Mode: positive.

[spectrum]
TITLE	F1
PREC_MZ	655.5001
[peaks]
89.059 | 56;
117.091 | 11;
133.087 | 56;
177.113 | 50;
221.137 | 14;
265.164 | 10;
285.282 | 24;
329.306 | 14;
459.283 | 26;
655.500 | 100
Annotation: Best ion formula, uncertain: C34H71O11+. This scan alone may not settle the call. Retention time: 7.0 min.

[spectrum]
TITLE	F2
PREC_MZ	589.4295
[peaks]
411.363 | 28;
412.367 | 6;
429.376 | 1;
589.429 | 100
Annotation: Best ion formula, uncertain: C30H62NaO9+. This ion alone may not settle the call. Retention time: 7.0 min.

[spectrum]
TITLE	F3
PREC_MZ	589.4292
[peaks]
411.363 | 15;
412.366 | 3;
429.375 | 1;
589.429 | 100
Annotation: Best ion formula, uncertain: C30H62NaO9+. This ion alone may not settle the call. Retention time: 7.1 min.

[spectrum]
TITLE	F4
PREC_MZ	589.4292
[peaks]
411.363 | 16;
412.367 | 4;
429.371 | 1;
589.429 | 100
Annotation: Best ion formula, uncertain: C30H62NaO9+. This ion alone may not settle the call. Retention time: 7.1 min.

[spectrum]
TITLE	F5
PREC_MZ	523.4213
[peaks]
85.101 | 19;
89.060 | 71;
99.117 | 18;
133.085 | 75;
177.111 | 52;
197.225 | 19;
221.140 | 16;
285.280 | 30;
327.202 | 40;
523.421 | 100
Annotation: Likely formula C28H58O8 ([M+H]+, ion C28H59O8+). This scan alone may not settle the call. Retention time: 7.1 min.
Chance of each structure for C28H58O8 [M+H]+: CCCCCCCCCCCCCCOCCOCCOCCOCCOCCOCCOCCO, p=0.35; CCCCCCCCOCCOCCOCCOCCOCCOCCOCCOCCCCCC, p=0.03; not listed, p=0.62
Peaks: 85.101 C6H13+; 99.117 C7H15+; 327.202 C14H31O8+; 523.421 precursor

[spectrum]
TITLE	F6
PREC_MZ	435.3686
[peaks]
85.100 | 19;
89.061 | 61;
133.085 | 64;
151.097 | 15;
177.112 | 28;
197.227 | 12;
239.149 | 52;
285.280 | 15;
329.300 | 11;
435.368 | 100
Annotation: Likely formula C24H50O6 ([M+H]+, ion C24H51O6+). This scan alone may not settle the call. Retention time: 7.1 min.
Chance of each structure for C24H50O6 [M+H]+: CCCCCCCCCCCCCCOCCOCCOCCOCCOCCO, p=0.31; CCCCCCCCOCCOCCOCCOCCOCCOCCCCCC, p=0.14; not listed, p=0.55
Peaks: 239.149 C10H23O6+; 435.368 precursor

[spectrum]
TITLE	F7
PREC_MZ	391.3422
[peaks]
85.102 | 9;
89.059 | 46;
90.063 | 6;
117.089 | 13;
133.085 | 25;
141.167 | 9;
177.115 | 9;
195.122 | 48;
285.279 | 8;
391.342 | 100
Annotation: Likely formula C22H46O5 ([M+H]+, ion C22H47O5+). Class: Organooxygen compounds. This scan alone may not settle the call. Retention time: 7.2 min.
Chance of each structure for C22H46O5 [M+H]+: 2-[2-[2-(2-tetradecoxyethoxy)ethoxy]ethoxy]ethanol, CCCCCCCCCCCCCCOCCOCCOCCOCCO, p=0.17; CCCCCCCCCCOCC(C)OCC(C)OCC(C)OCC(C)O, p=0.03; not listed, p=0.80
Peaks: 85.102 C6H13+; 195.122 C8H19O5+; 285.279 C18H37O2+; 391.342 precursor

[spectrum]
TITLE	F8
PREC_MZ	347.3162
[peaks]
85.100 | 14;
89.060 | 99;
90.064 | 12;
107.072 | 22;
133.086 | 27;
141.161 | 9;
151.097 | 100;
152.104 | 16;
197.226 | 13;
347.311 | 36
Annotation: Likely formula C20H42O4 ([M+H]+, ion C20H43O4+). This scan alone may not settle the call. Retention time: 7.2 min.
Chance of each structure for C20H42O4 [M+H]+: 2-[2-(2-tetradecoxyethoxy)ethoxy]ethanol, CCCCCCCCCCCCCCOCCOCCOCCO, p=0.35; 2-[2-(2-tetradecan-5-yloxyethoxy)ethoxy]ethanol, CCCCCCCCCC(CCCC)OCCOCCOCCO, p=0.03; not listed, p=0.62
Peaks: 151.097 C6H15O4+; 197.226 C14H29+; 347.311 precursor

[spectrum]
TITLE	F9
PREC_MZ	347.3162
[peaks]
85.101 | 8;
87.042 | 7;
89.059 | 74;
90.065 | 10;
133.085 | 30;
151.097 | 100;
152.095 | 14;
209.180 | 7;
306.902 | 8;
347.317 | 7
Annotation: Likely formula C20H42O4 ([M+H]+, ion C20H43O4+). This scan alone may not settle the call. Retention time: 7.2 min.
Chance of each structure for C20H42O4 [M+H]+: 2-[2-(2-tetradecoxyethoxy)ethoxy]ethanol, CCCCCCCCCCCCCCOCCOCCOCCO, p=0.34; 2-[2-(2-tetradecan-5-yloxyethoxy)ethoxy]ethanol, CCCCCCCCCC(CCCC)OCCOCCOCCO, p=0.03; not listed, p=0.63
Peaks: 85.101 C6H13+; 151.097 C6H15O4+; 347.317 precursor

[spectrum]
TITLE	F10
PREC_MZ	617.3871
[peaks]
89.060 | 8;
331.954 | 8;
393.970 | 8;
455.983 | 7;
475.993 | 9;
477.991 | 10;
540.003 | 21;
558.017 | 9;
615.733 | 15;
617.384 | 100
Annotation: Best ion formula, uncertain: C30H58NaO11+. The call may need more than this one scan. Retention time: 7.2 min.

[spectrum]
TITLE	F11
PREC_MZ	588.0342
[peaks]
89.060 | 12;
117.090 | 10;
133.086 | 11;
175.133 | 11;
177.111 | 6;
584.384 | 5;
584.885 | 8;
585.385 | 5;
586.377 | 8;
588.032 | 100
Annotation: Fragments with one fitting formula: 133.086 C6H13O3+, 89.060 C4H9O2+. Often a marker: 133.086 (polyethylene glycol unit), 89.060 (polyethylene glycol unit); isomers are possible. Retention time: 7.2 min.

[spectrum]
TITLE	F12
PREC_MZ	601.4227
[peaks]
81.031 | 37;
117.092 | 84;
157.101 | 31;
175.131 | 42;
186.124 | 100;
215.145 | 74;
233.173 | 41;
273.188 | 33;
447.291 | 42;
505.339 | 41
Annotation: Fragments with one fitting formula: 157.101 C12H13+. Retention time: 7.3 min.

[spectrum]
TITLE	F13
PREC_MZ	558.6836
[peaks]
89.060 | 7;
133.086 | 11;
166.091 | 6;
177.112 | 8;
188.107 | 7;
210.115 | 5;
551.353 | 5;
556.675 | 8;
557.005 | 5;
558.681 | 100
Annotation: Fragments with one fitting formula: 133.086 C6H13O3+, 89.060 C4H9O2+. Often a marker: 133.086 (polyethylene glycol unit), 89.060 (polyethylene glycol unit); isomers are possible. Retention time: 7.3 min.

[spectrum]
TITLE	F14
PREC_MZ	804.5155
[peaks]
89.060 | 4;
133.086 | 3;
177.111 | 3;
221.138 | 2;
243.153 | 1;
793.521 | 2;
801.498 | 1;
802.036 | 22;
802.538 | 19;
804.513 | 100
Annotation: Fragments with one fitting formula: 133.086 C6H13O3+, 89.060 C4H9O2+. Often a marker: 89.060 (polyethylene glycol unit); isomers are possible. Retention time: 7.3 min.

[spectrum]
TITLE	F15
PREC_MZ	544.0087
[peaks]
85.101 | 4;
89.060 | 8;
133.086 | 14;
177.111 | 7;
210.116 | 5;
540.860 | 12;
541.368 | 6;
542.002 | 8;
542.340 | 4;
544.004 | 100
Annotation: Fragments with one fitting formula: 133.086 C6H13O3+, 89.060 C4H9O2+, 85.101 C6H13+. Often a marker: 133.086 (polyethylene glycol unit), 89.060 (polyethylene glycol unit); isomers are possible. Retention time: 7.3 min.

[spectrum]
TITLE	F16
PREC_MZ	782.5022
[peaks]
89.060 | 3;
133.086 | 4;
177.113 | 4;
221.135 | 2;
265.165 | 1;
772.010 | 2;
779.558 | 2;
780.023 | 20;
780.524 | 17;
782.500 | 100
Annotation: Fragments with one fitting formula: 133.086 C6H13O3+, 89.060 C4H9O2+. Often a marker: 133.086 (polyethylene glycol unit); isomers are possible. Retention time: 7.3 min.

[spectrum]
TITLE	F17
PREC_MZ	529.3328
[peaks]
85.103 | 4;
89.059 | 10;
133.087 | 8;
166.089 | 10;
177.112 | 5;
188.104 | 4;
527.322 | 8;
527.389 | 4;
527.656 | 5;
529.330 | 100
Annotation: Fragments with one fitting formula: 89.059 C4H9O2+. Often a marker: 89.059 (polyethylene glycol unit); isomers are possible. Retention time: 7.3 min.

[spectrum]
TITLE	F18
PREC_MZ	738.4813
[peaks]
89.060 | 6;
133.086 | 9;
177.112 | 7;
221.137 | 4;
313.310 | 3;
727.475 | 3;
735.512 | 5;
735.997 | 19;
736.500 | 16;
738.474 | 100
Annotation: Fragments with one fitting formula: 133.086 C6H13O3+, 89.060 C4H9O2+. Often a marker: 133.086 (polyethylene glycol unit), 89.060 (polyethylene glycol unit); isomers are possible. Retention time: 7.3 min.

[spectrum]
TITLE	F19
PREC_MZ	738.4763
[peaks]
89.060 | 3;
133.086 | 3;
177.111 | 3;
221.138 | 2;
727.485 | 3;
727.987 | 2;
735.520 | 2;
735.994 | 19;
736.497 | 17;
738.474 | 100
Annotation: Fragments with one fitting formula: 133.086 C6H13O3+, 89.060 C4H9O2+. Often a marker: 133.086 (polyethylene glycol unit), 89.060 (polyethylene glycol unit); isomers are possible. Retention time: 7.3 min.

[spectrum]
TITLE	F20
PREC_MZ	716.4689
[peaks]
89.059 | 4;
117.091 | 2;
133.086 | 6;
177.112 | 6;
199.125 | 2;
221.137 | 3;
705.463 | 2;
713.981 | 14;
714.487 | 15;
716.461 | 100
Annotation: Fragments with one fitting formula: 133.086 C6H13O3+, 117.091 C6H13O2+. Often a marker: 133.086 (polyethylene glycol unit); isomers are possible. Retention time: 7.3 min.

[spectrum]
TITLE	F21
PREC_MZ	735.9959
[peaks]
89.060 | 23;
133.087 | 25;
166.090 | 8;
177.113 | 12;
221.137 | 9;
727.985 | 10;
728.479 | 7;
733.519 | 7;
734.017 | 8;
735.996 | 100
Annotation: Fragments with one fitting formula: 89.060 C4H9O2+. Often a marker: 89.060 (polyethylene glycol unit); isomers are possible. Retention time: 7.3 min.

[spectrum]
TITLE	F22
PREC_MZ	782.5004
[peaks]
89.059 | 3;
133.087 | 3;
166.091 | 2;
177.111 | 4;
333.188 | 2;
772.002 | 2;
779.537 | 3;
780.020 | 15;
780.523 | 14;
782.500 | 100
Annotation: Fragments with one fitting formula: 89.059 C4H9O2+. Often a marker: 89.059 (polyethylene glycol unit); isomers are possible. Retention time: 7.3 min.

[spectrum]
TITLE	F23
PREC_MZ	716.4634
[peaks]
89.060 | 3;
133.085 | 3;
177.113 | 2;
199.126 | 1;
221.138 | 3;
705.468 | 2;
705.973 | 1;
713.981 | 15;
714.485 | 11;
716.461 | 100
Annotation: Best ion formula, uncertain: C34H70NO12S+. This scan alone may not settle the call. Retention time: 7.3 min.

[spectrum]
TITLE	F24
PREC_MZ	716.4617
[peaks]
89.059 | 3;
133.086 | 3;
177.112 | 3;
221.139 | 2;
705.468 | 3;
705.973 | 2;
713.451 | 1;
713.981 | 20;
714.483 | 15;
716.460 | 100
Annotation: Best ion formula, uncertain: C34H70NO12S+. This scan alone may not settle the call. Retention time: 7.3 min.

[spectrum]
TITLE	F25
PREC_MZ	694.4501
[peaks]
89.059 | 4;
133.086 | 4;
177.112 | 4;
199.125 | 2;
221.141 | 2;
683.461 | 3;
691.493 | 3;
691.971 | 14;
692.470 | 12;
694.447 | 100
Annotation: Fragments with one fitting formula: 133.086 C6H13O3+, 89.059 C4H9O2+. Often a marker: 133.086 (polyethylene glycol unit), 89.059 (polyethylene glycol unit); isomers are possible. Retention time: 7.3 min.

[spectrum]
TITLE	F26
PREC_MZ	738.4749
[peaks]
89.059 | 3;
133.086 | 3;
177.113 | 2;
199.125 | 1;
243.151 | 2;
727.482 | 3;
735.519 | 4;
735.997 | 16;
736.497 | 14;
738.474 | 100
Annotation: Fragments with one fitting formula: 133.086 C6H13O3+, 89.059 C4H9O2+. Often a marker: 133.086 (polyethylene glycol unit), 89.059 (polyethylene glycol unit); isomers are possible. Retention time: 7.3 min.

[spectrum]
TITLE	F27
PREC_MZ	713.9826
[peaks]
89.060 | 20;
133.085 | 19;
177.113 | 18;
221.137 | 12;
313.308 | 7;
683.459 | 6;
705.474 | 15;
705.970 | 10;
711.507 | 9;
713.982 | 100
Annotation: Fragments with one fitting formula: 89.060 C4H9O2+. Often a marker: 89.060 (polyethylene glycol unit); isomers are possible. Retention time: 7.3 min.

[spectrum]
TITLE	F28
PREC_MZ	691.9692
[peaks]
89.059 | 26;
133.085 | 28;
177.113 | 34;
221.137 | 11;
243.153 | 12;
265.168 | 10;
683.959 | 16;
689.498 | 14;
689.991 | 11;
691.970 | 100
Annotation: Fragments with one fitting formula: 89.059 C4H9O2+. Often a marker: 89.059 (polyethylene glycol unit); isomers are possible. Retention time: 7.3 min.

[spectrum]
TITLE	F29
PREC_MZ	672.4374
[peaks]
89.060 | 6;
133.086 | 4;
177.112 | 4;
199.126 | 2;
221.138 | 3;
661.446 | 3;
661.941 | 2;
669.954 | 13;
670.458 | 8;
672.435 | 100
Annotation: Fragments with one fitting formula: 133.086 C6H13O3+, 89.060 C4H9O2+. Often a marker: 133.086 (polyethylene glycol unit), 89.060 (polyethylene glycol unit); isomers are possible. Retention time: 7.4 min.

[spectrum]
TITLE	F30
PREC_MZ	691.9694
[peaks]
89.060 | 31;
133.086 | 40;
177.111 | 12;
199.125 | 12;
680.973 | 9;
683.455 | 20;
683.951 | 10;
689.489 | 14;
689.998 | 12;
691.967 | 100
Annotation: Fragments with one fitting formula: 133.086 C6H13O3+. Often a marker: 133.086 (polyethylene glycol unit); isomers are possible. Retention time: 7.4 min.

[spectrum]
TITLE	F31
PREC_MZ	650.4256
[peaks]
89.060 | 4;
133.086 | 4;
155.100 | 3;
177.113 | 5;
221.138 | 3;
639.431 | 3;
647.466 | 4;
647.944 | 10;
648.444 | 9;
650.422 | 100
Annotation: Fragments with one fitting formula: 133.086 C6H13O3+, 89.060 C4H9O2+. Often a marker: 133.086 (polyethylene glycol unit), 89.060 (polyethylene glycol unit); isomers are possible. Retention time: 7.4 min.

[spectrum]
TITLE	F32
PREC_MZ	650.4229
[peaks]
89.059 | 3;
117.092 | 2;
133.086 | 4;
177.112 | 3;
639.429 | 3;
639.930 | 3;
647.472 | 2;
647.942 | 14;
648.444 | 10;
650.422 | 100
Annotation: Fragments with one fitting formula: 133.086 C6H13O3+, 89.059 C4H9O2+. Often a marker: 133.086 (polyethylene glycol unit), 89.059 (polyethylene glycol unit); isomers are possible. Retention time: 7.4 min.

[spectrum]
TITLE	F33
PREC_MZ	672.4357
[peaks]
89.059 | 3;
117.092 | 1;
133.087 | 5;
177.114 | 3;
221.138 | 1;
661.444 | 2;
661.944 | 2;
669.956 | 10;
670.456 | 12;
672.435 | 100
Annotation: Fragments with one fitting formula: 117.092 C6H13O2+, 89.059 C4H9O2+. Often a marker: 89.059 (polyethylene glycol unit); isomers are possible. Retention time: 7.4 min.

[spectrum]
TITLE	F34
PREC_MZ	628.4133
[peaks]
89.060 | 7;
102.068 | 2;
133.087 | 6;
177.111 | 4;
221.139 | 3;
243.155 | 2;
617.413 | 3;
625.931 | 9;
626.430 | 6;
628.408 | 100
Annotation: Fragments with one fitting formula: 89.060 C4H9O2+. Often a marker: 89.060 (polyethylene glycol unit); isomers are possible. Retention time: 7.4 min.
